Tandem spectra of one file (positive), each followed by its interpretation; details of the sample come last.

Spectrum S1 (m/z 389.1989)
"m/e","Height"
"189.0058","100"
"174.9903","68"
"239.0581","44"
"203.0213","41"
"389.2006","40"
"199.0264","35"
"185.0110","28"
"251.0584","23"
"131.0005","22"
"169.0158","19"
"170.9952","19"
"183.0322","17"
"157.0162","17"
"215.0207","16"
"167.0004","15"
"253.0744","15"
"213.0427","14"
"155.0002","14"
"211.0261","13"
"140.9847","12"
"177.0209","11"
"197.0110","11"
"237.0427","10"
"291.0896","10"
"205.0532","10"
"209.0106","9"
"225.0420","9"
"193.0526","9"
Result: Likely metal adduct ion. (p = 0.86). Retention 498 s.

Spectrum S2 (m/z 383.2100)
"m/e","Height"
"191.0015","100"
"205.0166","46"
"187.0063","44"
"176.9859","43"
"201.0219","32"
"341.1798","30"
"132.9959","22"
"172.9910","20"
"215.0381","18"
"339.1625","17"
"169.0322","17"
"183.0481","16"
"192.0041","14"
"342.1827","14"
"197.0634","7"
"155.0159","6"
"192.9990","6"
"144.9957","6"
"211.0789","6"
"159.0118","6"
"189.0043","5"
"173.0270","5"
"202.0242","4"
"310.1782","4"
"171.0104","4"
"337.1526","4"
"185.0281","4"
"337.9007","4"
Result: Tentative formulas, best first: C17H35O7S+ (71% of fragment height). Retention 500 s.

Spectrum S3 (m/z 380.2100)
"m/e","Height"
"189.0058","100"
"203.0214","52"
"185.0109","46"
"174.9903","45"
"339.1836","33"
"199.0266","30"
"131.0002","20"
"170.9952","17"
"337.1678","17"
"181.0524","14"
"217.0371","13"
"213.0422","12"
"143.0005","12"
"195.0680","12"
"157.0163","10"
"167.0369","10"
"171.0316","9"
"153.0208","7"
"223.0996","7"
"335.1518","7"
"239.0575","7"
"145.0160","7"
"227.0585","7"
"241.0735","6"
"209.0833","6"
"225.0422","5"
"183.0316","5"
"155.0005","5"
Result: Likely metal adduct ion. (p = 0.87). Retention 500 s.

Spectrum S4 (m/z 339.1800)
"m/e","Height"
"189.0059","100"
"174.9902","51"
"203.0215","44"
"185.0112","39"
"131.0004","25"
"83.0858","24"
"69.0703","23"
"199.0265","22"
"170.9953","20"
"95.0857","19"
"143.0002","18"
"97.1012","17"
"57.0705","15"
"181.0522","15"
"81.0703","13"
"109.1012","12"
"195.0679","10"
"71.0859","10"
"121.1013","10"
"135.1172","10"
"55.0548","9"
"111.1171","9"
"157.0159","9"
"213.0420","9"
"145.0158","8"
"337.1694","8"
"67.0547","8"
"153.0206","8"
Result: Ion formula probably C18H27O6+. The call may need more than this one scan. Some main peaks are unassigned, so the spectrum may be mixed. Retention 501 s.

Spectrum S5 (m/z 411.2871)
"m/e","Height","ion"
"113.0000","100","CH6O4P+"
"75.0443","34","C3H7O2+"
"169.0264","29","C4H10O5P+"
"57.0704","17","C4H9+"
"71.0860","15","C5H11+"
"57.0341","11","C3H5O+"
"85.1013","9","C6H13+"
"83.0857","6","C6H11+"
"97.1013","6","C7H13+"
"170.0299","6",""
"69.0703","3",""
"115.0040","2",""
"59.0497","2",""
"299.2938","2",""
"114.0040","2",""
"171.0307","2",""
"86.1049","2",""
"111.1166","1",""
"210.1236","1",""
"151.9185","1",""
"62.9840","1",""
"60.0840","1",""
Result: Tentatively mlpa(O-16:0), CCCCCCCCCCCCCCCCOCC(O)COP(=O)(O)OC or a related isomer (C20H43O6P, [M+H]+). Likely class: Glycerophospholipids. (p = 0.63). Retention 501 s.
Possible structures for C20H43O6P [M+H]+ (probability): 63% mlpa(O-16:0), CCCCCCCCCCCCCCCCOCC(O)COP(=O)(O)OC | 37% none of these

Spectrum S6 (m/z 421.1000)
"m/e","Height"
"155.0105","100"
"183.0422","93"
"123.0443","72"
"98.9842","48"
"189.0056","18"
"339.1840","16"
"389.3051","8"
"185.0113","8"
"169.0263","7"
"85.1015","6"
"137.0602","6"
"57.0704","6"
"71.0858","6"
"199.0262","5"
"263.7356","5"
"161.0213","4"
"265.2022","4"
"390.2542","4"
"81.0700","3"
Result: Tentative formulas, best first: C20H18N2NaO7+ (83% of fragment height). By mass alone: 137.0602 C8H9O2+, 123.0443 C7H7O2+, 85.1015 C6H13+, 71.0858 C5H11+, 57.0704 C4H9+. Retention 501 s.

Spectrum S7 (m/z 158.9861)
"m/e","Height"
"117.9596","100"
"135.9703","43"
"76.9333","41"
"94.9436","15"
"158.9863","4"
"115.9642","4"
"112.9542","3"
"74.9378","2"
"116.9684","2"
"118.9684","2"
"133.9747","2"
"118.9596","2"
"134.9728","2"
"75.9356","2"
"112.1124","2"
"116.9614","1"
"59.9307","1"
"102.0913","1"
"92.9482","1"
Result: Likely inorganic or metal-containing ion. (p = 0.80). Retention 504 s.

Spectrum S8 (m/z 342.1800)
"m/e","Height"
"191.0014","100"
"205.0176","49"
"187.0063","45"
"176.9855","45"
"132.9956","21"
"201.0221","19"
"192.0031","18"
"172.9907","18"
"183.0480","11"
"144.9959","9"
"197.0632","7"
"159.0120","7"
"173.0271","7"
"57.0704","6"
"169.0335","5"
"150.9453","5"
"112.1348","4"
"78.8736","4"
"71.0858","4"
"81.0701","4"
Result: Reads as calcium adduct ion (CaC13H31N2O4Na+). (p = 0.51). Retention 504 s.

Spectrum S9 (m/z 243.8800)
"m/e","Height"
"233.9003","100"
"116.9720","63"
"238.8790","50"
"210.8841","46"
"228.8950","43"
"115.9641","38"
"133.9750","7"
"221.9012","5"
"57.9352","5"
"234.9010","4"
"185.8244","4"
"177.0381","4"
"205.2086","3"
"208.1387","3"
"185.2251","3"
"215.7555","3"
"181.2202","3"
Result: Likely inorganic or metal-containing ion. (p = 0.80). Retention 505 s.

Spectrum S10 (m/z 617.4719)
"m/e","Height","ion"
"319.2245","100","C18H32NaO3+"
"321.2402","80","C18H34NaO3+"
"540.5957","8",""
"279.0616","8",""
"427.3422","7","C25H47O5+ (C11H19NaO lost)"
"217.0542","7",""
"219.9950","7",""
"72.9934","6",""
"212.2018","6",""
"120.1533","6",""
"51.9093","6",""
"53.9857","5",""
Result: Ion formula probably C36H66NaO6+. A better scan would help confirm this. (p = 0.69). Retention 507 s.

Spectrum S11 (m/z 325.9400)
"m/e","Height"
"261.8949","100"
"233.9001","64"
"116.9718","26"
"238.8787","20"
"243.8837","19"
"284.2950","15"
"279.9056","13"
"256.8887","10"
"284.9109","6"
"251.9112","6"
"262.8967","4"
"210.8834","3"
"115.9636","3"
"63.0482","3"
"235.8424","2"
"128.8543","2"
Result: Likely inorganic or metal-containing ion. (p = 0.80). Retention 507 s.

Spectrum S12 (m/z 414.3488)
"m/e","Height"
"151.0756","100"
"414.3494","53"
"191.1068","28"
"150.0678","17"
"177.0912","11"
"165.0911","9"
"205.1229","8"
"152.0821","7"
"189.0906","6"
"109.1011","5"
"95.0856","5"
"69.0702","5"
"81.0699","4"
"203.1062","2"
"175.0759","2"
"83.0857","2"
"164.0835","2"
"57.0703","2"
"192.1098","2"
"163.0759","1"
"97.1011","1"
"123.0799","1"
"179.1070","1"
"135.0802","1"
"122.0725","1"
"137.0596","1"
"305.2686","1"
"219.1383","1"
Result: By mass alone: 152.0821 C7H10N3O+, 109.1011 C8H13+. Retention 508 s.

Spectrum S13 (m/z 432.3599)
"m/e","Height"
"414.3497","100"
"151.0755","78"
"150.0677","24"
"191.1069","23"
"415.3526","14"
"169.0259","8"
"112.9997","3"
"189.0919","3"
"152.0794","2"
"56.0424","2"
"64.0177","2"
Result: Tentative formulas, best first: C26H46N3O2+ (73% of fragment height). The first would be C26H45N3O2 as [M+H]+. If C26H46N3O2+: main product ions: 414.3497 C26H44N3O+, 191.1069 C12H15O2+, 151.0755 C9H11O2+. Mass differences fit H2O to 414.3497. Retention 509 s.

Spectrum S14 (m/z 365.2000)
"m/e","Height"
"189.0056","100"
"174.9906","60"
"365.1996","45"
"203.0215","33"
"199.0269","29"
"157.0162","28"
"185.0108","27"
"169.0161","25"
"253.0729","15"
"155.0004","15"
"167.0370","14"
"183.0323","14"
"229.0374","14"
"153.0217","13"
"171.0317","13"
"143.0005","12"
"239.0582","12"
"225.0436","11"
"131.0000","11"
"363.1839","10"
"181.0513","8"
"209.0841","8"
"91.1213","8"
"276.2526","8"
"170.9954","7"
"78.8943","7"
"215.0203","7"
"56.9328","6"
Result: Likely metal adduct ion. (p = 0.73). Retention 510 s.

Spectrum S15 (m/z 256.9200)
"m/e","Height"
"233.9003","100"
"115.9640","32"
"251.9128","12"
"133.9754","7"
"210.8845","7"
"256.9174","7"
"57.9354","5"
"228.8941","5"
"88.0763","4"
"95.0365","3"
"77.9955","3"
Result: Likely inorganic or metal-containing ion. (p = 0.80). Retention 512 s.

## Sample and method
Organism: Mus musculus
Mass spectrometer: Q Exactive
Method: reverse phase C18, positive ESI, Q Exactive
Extract: methanol-water (1:1)
Project: ABX 3D Mouse Plates 1-16
Keywords: 3DMouse
MassIVE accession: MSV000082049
